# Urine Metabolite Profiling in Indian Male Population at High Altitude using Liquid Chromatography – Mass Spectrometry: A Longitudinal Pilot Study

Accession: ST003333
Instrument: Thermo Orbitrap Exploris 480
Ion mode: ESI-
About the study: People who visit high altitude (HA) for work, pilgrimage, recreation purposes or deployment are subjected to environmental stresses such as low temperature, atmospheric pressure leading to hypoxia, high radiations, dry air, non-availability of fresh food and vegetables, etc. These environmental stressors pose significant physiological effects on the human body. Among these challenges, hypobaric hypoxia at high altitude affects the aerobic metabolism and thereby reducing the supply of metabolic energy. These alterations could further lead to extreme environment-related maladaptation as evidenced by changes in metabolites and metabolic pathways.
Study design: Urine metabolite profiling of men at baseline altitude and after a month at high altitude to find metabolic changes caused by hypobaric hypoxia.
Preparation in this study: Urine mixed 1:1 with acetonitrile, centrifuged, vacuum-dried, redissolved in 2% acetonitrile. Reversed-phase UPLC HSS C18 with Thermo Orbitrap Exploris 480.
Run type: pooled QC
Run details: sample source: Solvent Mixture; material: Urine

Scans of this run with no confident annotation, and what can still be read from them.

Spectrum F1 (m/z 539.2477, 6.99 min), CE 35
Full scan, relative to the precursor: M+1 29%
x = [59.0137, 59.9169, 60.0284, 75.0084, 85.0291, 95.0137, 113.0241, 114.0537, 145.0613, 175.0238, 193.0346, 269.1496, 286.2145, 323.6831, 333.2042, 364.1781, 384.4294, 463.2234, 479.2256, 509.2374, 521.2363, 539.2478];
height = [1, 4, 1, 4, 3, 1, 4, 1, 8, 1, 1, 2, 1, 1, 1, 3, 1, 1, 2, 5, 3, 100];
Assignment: Composition C27H39O11-; not identified further. Likely class: Steroids and steroid derivatives.
Annotated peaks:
  539.2478 C27H39O11- (precursor)
  521.2363 C27H37O10- (loss of H2O)
  509.2374 C26H37O10- (loss of CH2O)
  479.2256 C25H35O9- (loss of C2H4O2)
  193.0346 C6H9O7-
  175.0238 C6H7O6-
  113.0241 C5H5O3-
  95.0137 C5H3O2-
  85.0291 C4H5O2-
  75.0084 C2H3O3-
  59.0137 C2H3O2-

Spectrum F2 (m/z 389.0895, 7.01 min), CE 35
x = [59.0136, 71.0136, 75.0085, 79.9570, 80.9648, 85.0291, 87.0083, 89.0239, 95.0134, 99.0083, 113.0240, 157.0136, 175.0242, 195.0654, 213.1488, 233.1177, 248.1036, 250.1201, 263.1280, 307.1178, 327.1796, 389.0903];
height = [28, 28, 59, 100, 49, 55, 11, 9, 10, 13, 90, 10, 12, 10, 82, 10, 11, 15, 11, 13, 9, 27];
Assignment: Likely formula C15H20O7S ([M+HCOO]-, ion C16H21O9S-). Another ion of the same compound would help confirm this. The spectrum may be mixed.
Annotated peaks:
  389.0903 C16H21O9S- (precursor)
  307.1178 C16H19O6- (loss of H2O3S)
  263.1280 C15H19O4-
  250.1201 C14H18O4-•
  248.1036 C14H16O4-•
  233.1177 C14H17O3-
  195.0654 C10H11O4-
  175.0242 C6H7O6-
  157.0136 C6H5O5-
  113.0240 C5H5O3-
  99.0083 C4H3O3-
  95.0134 C5H3O2-
  89.0239 C3H5O3-
  87.0083 C3H3O3-
  85.0291 C4H5O2-
  80.9648 HO3S-
  75.0085 C2H3O3-
  71.0136 C3H3O2-
  59.0136 C2H3O2-

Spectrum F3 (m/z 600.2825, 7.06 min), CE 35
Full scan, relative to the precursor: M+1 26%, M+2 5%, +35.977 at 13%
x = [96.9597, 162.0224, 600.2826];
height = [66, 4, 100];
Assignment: Tentative formulas, best first: C29H46NO10S- (100% of fragment height). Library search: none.

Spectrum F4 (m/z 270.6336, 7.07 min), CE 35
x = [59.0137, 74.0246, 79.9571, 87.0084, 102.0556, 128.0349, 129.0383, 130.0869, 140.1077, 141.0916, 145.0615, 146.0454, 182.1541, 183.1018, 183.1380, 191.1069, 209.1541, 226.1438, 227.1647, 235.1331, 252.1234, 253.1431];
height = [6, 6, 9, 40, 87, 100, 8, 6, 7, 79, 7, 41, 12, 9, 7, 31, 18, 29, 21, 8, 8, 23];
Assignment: Low-mass fragments fit 59.0137 C2H3O2-. No formula scored well. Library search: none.

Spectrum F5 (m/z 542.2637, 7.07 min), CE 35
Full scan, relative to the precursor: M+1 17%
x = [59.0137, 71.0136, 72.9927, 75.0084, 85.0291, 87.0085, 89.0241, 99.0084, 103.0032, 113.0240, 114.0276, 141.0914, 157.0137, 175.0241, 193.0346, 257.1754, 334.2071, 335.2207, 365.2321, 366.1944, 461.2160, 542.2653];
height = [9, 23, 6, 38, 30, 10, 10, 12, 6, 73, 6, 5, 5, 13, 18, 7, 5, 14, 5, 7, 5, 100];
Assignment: Low-mass fragments fit 157.0137 C6H5O5-, 141.0914 C8H13O2-, 113.0240 C5H5O3-, 103.0032 C3H3O4-, 99.0084 C4H3O3-, 89.0241 C3H5O3-, 87.0085 C3H3O3-, 85.0291 C4H5O2-, 75.0084 C2H3O3-, 72.9927 C2HO3-, 71.0136 C3H3O2-, 59.0137 C2H3O2-. No formula scored well. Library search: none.

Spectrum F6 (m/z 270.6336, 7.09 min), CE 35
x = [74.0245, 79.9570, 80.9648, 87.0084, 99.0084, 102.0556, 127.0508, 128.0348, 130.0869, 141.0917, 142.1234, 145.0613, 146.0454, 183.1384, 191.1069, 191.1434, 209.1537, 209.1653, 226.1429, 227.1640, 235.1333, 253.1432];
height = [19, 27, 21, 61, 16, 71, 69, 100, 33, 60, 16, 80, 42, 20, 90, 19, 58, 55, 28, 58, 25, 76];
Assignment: No formula scored well. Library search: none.

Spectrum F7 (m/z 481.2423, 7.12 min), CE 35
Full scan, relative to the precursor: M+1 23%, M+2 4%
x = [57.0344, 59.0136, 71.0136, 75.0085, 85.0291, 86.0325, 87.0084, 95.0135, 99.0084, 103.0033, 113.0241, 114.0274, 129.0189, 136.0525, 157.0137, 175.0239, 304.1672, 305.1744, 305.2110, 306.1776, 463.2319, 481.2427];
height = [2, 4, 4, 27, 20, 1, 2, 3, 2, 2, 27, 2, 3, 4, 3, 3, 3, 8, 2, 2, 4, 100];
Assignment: [M-H]- of C25H38O9; a weak lead is 11-beta-hydroxyandrosterone-3-glucuronide, CC12CC(O)C3C(CCC4CC(OC5OC(C(=O)O)C(O)C(O)C5O)CCC43C)C1CCC2=O or something close to it. Likely class: Steroids and steroid derivatives.
Possible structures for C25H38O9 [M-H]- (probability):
  11-beta-hydroxyandrosterone-3-glucuronide, CC12CC(O)C3C(CCC4CC(OC5OC(C(=O)O)C(O)C(O)C5O)CCC43C)C1CCC2=O, p=0.41
  CC12CCC3C(CCC4CC(OC5OC(C(=O)O)C(O)C(O)C5O)CC(O)C43C)C1CCC2=O, p=0.04
  other, p=0.55
Annotated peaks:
  481.2427 C25H37O9- (precursor)
  463.2319 C25H35O8- (loss of H2O)
  305.2110 C19H29O3-
  305.1744 C18H25O4-
  304.1672 C18H24O4-•
  175.0239 C6H7O6-
  157.0137 C6H5O5-
  136.0525 C8H8O2-•
  129.0189 C5H5O4-
  113.0241 C5H5O3-
  103.0033 C3H3O4-
  99.0084 C4H3O3-
  95.0135 C5H3O2-
  87.0084 C3H3O3-
  85.0291 C4H5O2-
  75.0085 C2H3O3-
  71.0136 C3H3O2-
  59.0136 C2H3O2-
  57.0344 C3H5O-

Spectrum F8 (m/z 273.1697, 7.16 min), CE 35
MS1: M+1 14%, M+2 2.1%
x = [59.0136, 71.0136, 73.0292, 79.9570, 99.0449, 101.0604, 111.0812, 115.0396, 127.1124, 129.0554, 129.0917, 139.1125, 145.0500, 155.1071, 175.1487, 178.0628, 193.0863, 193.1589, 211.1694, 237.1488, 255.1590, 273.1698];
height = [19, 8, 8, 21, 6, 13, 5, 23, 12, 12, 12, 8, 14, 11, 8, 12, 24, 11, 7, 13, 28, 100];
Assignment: A weak lead: FA 14:1;O3, C14H26O5, [M-H]-.
Annotated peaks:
  273.1698 C14H25O5- (precursor)
  255.1590 C14H23O4- (loss of H2O)
  237.1488 C14H21O3- (loss of 2 H2O)
  211.1694 C13H23O2- (loss of CH2O3)
  193.1589 C13H21O- (loss of CH4O4)
  193.0863 C11H13O3- (loss of C3H12O2)
  175.1487 C13H19- (loss of CH6O5)
  155.1071 C9H15O2-
  145.0500 C6H9O4-
  139.1125 C9H15O-
  129.0917 C7H13O2-
  129.0554 C6H9O3-
  127.1124 C8H15O-
  115.0396 C5H7O3-
  111.0812 C7H11O-
  101.0604 C5H9O2-
  99.0449 C5H7O2-
  73.0292 C3H5O2-
  71.0136 C3H3O2-
  59.0136 C2H3O2-

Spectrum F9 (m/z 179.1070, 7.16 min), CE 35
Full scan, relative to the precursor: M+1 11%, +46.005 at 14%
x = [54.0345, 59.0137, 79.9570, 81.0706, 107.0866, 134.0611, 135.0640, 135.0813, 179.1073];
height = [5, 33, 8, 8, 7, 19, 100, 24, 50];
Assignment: Likely formula C11H16O2 ([M-H]-, ion C11H15O2-).

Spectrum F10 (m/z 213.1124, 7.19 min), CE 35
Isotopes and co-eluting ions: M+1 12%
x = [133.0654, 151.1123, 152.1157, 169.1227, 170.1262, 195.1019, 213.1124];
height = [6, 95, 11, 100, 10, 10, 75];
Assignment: A weak lead: FA 11:2;O2, C11H18O4, [M-H]-.
Annotated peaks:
  213.1124 C11H17O4- (precursor)
  195.1019 C11H15O3- (loss of H2O)
  169.1227 C10H17O2- (loss of CO2)
  151.1123 C10H15O- (loss of CH2O3)
  133.0654 C9H9O- (loss of C2H8O3)

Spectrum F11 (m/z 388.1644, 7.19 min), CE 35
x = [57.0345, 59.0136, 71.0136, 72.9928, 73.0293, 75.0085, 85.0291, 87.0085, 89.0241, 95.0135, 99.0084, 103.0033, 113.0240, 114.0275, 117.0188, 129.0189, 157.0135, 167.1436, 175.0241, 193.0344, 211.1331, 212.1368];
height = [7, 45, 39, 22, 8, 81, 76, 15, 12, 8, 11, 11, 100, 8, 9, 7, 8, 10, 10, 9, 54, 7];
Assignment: Low-mass fragments fit 167.1436 C11H19O-, 157.0135 C6H5O5-, 129.0189 C5H5O4-, 117.0188 C4H5O4-, 113.0240 C5H5O3-, 103.0033 C3H3O4-, 99.0084 C4H3O3-, 95.0135 C5H3O2-, 89.0241 C3H5O3-, 87.0085 C3H3O3-, 85.0291 C4H5O2-, 75.0085 C2H3O3-, 73.0293 C3H5O2-, 72.9928 C2HO3-, 71.0136 C3H3O2-, 59.0136 C2H3O2-, 57.0345 C3H5O-. Tentative formulas, best first: C14H32NO7P2- (97% of fragment height). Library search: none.

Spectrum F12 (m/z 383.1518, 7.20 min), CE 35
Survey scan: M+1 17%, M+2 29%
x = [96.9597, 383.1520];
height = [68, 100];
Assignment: Likely formula C19H28O6S ([M-H]-, ion C19H27O6S-). Likely class: Steroids and steroid derivatives.
Possible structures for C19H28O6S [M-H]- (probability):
  3beta-sulfooxy-16alpha-hydroxy-androst-5-en-17-one, CC12CCC3C(CC=C4CC(OS(=O)(=O)O)CCC43C)C1CC(O)C2=O, p=0.25
  CC12CCC3C(C(O)C=C4CC(OS(=O)(=O)O)CCC43C)C1CCC2=O, p=0.09
  CC12CCC3C(CC=C4CC(O)(OS(=O)(=O)O)CCC43C)C1CCC2=O, p=0.05
  11-ketoetiocholanolone sulfate, CC12CC(=O)C3C(CCC4CC(OS(=O)(=O)O)CCC43C)C1CCC2=O, p=0.05
  19-hydroxy-17-oxoandrost-5-en-3-yl sulfuric acid, CC12CCC3C(CC=C4CC(OS(=O)(=O)O)CCC43CO)C1CCC2=O, p=0.04
  other, p=0.52
Annotated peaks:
  383.1520 C19H27O6S- (precursor)
  96.9597 HO4S-

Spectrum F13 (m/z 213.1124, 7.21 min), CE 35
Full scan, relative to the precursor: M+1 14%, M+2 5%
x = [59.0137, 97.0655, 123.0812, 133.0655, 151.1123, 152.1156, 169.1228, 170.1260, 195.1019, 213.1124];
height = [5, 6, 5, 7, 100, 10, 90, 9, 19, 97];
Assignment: A weak lead: FA 11:2;O2, C11H18O4, [M-H]-.
Annotated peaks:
  213.1124 C11H17O4- (precursor)
  195.1019 C11H15O3- (loss of H2O)
  169.1228 C10H17O2- (loss of CO2)
  151.1123 C10H15O- (loss of CH2O3)
  133.0655 C9H9O- (loss of C2H8O3)
  123.0812 C8H11O- (loss of C3H6O3)
  97.0655 C6H9O-
  59.0137 C2H3O2-

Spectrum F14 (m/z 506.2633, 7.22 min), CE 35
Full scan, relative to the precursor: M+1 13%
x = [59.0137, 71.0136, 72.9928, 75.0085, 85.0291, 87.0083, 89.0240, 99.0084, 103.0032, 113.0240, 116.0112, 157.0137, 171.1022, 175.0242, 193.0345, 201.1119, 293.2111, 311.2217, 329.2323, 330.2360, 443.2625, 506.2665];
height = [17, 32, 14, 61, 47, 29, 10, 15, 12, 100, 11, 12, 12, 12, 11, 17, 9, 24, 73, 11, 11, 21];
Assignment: Low-mass fragments fit 171.1022 C9H15O3-, 157.0137 C6H5O5-, 113.0240 C5H5O3-, 103.0032 C3H3O4-, 99.0084 C4H3O3-, 89.0240 C3H5O3-, 87.0083 C3H3O3-, 85.0291 C4H5O2-, 75.0085 C2H3O3-, 72.9928 C2HO3-, 71.0136 C3H3O2-, 59.0137 C2H3O2-. No formula scored well. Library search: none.

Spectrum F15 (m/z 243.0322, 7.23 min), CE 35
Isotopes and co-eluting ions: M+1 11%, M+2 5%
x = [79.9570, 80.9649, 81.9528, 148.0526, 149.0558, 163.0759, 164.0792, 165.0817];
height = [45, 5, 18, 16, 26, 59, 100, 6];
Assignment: Composition C10H11O5S-; not identified further. This scan alone may not settle the call. Much of the strong signal is not assigned to this ion.
